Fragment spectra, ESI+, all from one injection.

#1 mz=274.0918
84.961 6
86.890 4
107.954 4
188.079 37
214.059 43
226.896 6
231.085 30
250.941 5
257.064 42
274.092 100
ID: Ion C10H13N5NaO3+, likely [M+Na]+ of C10H13N5O3; structure open. This ion alone may not settle the call. tR 1.1 min.
Peaks: m/z 214.059 C9H9N3NaO2+ loss of CH4N2O; m/z 231.085 C9H12N4NaO2+ loss of HNCO; m/z 257.064 C10H10N4NaO3+ loss of NH3; m/z 274.092 precursor

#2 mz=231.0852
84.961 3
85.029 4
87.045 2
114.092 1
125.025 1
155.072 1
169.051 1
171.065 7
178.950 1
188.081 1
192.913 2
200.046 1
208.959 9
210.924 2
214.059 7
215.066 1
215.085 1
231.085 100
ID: Ion C9H12N4NaO2+, likely [M+Na]+ of C9H12N4O2; structure open. A better scan would help confirm this. tR 1.0 min.
Peaks: m/z 85.029 C4H5O2+; m/z 87.045 C4H7O2+; m/z 114.092 C6H12NO+; m/z 171.065 C7H8N4Na+ loss of C2H4O2; m/z 188.081 C8H11N3NaO+ loss of HNCO; m/z 200.046 C8H7N3NaO2+ loss of CH5N; m/z 214.059 C9H9N3NaO2+ loss of NH3; m/z 231.085 precursor

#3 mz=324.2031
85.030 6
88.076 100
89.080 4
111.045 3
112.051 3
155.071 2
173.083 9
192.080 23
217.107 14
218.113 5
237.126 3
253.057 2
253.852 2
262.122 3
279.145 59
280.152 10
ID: Candidate ion formulas, none certain: C14H30NO7+, score 0.22. Mass differences fit C2H7N to 279.145. Fragments with one fitting formula: 88.076 C4H10NO+, 85.030 C4H5O2+. tR 1.1 min.

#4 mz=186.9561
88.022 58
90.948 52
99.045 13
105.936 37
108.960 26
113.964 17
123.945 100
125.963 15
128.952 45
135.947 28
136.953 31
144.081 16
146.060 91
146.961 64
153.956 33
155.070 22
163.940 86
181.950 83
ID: Reads as inorganic or metal-containing ion. tR 0.9 min.

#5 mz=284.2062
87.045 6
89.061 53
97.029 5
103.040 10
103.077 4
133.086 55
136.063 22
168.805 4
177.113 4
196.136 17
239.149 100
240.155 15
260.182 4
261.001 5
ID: Tentatively 3,6,9,12,15-Pentaoxaheptadecan-1-ol, CCOCCOCCOCCOCCOCCO (C12H26O6, [M+NH4]+). tR 0.9 min.
Structure candidates for C12H26O6 [M+NH4]+, most likely first: 52% 3,6,9,12,15-Pentaoxaheptadecan-1-ol, CCOCCOCCOCCOCCOCCO; 48% not listed
Peaks: m/z 87.045 C4H7O2+; m/z 89.061 C4H9O2+; m/z 97.029 C5H5O2+; m/z 103.040 C4H7O3+; m/z 196.136 C11H18NO2+ loss of CH12O4; m/z 239.149 C10H23O6+ loss of C2H7N

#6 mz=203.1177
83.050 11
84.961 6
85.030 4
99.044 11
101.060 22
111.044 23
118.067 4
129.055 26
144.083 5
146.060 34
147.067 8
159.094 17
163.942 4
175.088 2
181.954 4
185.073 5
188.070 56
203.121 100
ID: Tentative composition C12H15N2O+. A better scan would help confirm this. tR 1.0 min.

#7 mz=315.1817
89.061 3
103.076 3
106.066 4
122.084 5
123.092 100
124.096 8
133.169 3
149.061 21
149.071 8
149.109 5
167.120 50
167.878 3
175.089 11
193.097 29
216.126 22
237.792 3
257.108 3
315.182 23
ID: Candidate ion formulas, none certain: C17H23N4O2+, score 0.51. Top candidate: [M+H]+ of C17H22N4O2. Under C17H23N4O2+: peaks explained: 193.097 C10H13N2O2+, 175.089 C10H11N2O+, 167.120 C9H15N2O+, 149.109 C9H13N2+, 149.071 C8H9N2O+, 149.061 C9H9O2+, 123.092 C7H11N2+, 106.066 C7H8N+. tR 1.0 min.

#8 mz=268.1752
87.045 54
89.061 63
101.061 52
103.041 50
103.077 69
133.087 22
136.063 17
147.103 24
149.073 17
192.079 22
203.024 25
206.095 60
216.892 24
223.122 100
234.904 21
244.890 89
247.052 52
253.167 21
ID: Tentative composition C11H26NO6+. Much of the strong signal is not assigned to this ion. tR 1.2 min.

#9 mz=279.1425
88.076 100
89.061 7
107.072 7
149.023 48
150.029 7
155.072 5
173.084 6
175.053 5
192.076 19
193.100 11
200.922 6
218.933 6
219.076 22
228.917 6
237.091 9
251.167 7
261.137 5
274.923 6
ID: Ion C13H19N4O3+, likely [M+H]+ of C13H18N4O3; structure open. tR 1.0 min.
Peaks: m/z 88.076 C4H10NO+; m/z 107.072 C4H11O3+; m/z 149.023 C8H5O3+; m/z 173.084 C9H9N4+; m/z 175.053 C9H7N2O2+; m/z 192.076 C9H10N3O2+ loss of C4H9NO; m/z 193.100 C10H13N2O2+ loss of C3H6N2O; m/z 219.076 C11H11N2O3+ loss of C2H8N2; m/z 261.137 C13H17N4O2+ loss of H2O

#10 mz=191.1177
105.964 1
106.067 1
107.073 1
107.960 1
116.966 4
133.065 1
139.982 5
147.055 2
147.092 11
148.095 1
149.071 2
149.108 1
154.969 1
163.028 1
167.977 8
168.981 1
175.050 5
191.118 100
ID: Tentative composition C11H15N2O+. A better scan would help confirm this. tR 1.0 min.

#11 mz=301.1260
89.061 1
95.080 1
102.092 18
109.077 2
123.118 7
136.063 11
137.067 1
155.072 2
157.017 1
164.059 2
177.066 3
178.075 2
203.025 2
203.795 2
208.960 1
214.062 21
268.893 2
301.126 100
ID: Ion C13H18N4NaO3+, likely [M+Na]+ of C13H18N4O3; structure open. This ion alone may not settle the call. tR 0.9 min.
Peaks: m/z 102.092 C5H12NO+; m/z 109.077 C6H9N2+; m/z 123.118 C9H15+; m/z 301.126 precursor

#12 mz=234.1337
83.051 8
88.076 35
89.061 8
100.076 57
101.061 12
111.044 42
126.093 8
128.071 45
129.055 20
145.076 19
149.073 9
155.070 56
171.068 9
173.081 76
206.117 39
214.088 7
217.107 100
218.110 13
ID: Tentative composition C10H20NO5+. tR 1.1 min.
Peaks: m/z 83.051 C5H7O+; m/z 89.061 C4H9O2+; m/z 101.061 C5H9O2+; m/z 111.044 C6H7O2+; m/z 129.055 C6H9O3+; m/z 171.068 C8H11O4+ loss of C2H9NO; m/z 173.081 C8H13O4+ loss of C2H7NO; m/z 217.107 C10H17O5+ loss of NH3

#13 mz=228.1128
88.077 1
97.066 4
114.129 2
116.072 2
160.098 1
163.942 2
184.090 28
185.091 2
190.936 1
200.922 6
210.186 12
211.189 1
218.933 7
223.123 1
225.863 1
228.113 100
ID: Tentative composition C11H15N3NaO+. This ion alone may not settle the call. tR 1.0 min.

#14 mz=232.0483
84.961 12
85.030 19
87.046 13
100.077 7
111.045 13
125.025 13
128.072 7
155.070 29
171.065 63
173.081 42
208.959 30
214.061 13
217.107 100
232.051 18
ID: Fragments with one fitting formula: 87.046 C4H7O2+, 85.030 C4H5O2+. tR 1.2 min.

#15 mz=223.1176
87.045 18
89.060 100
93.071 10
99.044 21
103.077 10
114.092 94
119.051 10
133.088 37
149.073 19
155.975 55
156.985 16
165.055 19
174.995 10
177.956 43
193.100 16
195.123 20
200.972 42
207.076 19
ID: Ion C9H19O6+, likely [M+H]+ of C9H18O6; structure open. Much of the strong signal is not assigned to this ion. tR 0.9 min.

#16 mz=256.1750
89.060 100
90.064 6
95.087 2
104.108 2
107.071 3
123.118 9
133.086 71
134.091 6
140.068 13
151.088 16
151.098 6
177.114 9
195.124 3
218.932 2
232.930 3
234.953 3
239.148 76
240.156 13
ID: [M+NH4]+ of C10H22O6, probably pentaethylene glycol, OCCOCCOCCOCCOCCO. tR 0.9 min.
Structure candidates for C10H22O6 [M+NH4]+, most likely first: 89% pentaethylene glycol, OCCOCCOCCOCCOCCO; 11% not listed
Peaks: m/z 89.060 C4H9O2+ (*CCOCCO); m/z 123.118 C9H15+; m/z 151.098 C6H15O4+ (*OCCOCCOCCO); m/z 177.114 C8H17O4+ (*CCOCCOCCOCCO); m/z 239.148 C10H23O6+ loss of NH3

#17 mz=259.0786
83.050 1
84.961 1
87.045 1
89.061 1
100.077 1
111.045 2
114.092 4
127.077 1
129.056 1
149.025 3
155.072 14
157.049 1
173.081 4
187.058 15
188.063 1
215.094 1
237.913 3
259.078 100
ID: Tentative composition C9H16NaO7+. This ion alone may not settle the call. tR 1.1 min.
Peaks: m/z 83.050 C5H7O+; m/z 87.045 C4H7O2+; m/z 89.061 C4H9O2+; m/z 111.045 C6H7O2+; m/z 127.077 C7H11O2+; m/z 129.056 C6H9O3+; m/z 149.025 C8H5O3+; m/z 187.058 C6H12NaO5+ loss of C3H4O2; m/z 259.078 precursor

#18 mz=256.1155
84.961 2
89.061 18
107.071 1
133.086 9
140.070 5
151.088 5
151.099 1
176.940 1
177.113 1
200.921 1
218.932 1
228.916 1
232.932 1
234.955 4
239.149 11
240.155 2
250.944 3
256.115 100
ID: Ion C10H19NNaO5+, likely [M+Na]+ of C10H19NO5; structure open. A better scan would help confirm this. tR 1.0 min.
Peaks: m/z 89.061 C4H9O2+; m/z 107.071 C4H11O3+; m/z 151.099 C6H15O4+; m/z 177.113 C8H17O4+ loss of C2H2NNaO; m/z 256.115 precursor

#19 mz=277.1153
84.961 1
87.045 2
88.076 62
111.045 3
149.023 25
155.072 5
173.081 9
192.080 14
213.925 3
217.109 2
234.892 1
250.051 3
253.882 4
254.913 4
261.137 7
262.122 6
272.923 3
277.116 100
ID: Candidate ion formulas, none certain: C14H17N2O4+, score 0.11. Fragments with one fitting formula: 88.076 C4H10NO+. tR 1.1 min.

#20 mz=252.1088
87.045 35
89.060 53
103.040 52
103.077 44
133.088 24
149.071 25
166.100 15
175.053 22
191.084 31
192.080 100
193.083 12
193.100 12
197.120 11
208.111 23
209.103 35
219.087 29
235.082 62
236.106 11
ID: Ion C10H14N5O3+, likely [M+H]+ of C10H13N5O3; structure open. tR 1.0 min.
Peaks: m/z 87.045 C4H7O2+; m/z 89.060 C4H9O2+; m/z 103.040 C4H7O3+; m/z 103.077 C5H11O2+; m/z 149.071 C8H9N2O+; m/z 166.100 C8H12N3O+ loss of C2H2N2O2; m/z 175.053 C9H7N2O2+ loss of CH7N3O; m/z 192.080 C9H10N3O2+ loss of CH4N2O; m/z 209.103 C9H13N4O2+ loss of HNCO; m/z 235.082 C10H11N4O3+ loss of NH3

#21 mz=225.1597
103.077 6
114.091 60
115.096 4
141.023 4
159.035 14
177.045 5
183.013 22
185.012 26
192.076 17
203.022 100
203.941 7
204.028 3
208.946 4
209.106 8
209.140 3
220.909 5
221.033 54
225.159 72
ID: Tentative composition C12H21N2O2+. Much of the strong signal is not assigned to this ion. tR 0.9 min.

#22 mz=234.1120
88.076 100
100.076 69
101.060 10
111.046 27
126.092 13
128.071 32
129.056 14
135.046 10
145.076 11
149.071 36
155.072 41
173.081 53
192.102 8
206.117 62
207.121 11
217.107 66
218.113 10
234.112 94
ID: Tentative composition C13H16NO3+. tR 1.1 min.
Peaks: m/z 88.076 C4H10NO+; m/z 100.076 C5H10NO+; m/z 101.060 C5H9O2+; m/z 111.046 C6H7O2+; m/z 126.092 C7H12NO+; m/z 128.071 C6H10NO2+; m/z 129.056 C6H9O3+; m/z 135.046 C8H7O2+ loss of C5H9NO; m/z 192.102 C11H14NO2+ loss of C2H2O; m/z 206.117 C12H16NO2+ loss of CO; m/z 234.112 precursor

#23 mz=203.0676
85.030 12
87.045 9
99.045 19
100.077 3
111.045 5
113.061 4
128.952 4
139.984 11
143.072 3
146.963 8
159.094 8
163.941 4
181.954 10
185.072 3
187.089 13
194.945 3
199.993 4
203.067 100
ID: Fragments with one fitting formula: 87.045 C4H7O2+, 85.030 C4H5O2+. tR 1.2 min.

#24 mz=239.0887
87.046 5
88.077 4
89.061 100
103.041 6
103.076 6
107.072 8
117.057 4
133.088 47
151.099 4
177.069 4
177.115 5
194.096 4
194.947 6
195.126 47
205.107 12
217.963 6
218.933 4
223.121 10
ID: Tentatively Lactone G (AA-DEG), O=C1CCCCC(=O)OCCOCCO1 (C10H16O5, [M+Na]+). This ion alone may not settle the call. tR 1.0 min.
Peaks: m/z 87.046 C4H7O2+; m/z 89.061 C4H9O2+; m/z 103.041 C4H7O3+; m/z 103.076 C5H11O2+; m/z 107.072 C4H11O3+; m/z 151.099 C6H15O4+ loss of C4HNaO

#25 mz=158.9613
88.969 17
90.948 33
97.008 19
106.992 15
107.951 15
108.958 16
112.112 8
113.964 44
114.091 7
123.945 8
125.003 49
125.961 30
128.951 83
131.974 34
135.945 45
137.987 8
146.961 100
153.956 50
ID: Reads as inorganic or metal-containing ion. tR 1.0 min.

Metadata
Sample origin: Homo sapiens
Instrument: Q Exactive
Preparation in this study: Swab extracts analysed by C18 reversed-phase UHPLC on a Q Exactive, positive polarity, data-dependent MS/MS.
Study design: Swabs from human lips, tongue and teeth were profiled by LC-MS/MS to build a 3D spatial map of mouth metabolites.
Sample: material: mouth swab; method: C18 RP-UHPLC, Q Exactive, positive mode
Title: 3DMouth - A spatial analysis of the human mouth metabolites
Tags: Human, Swab, Mouth, Teeth
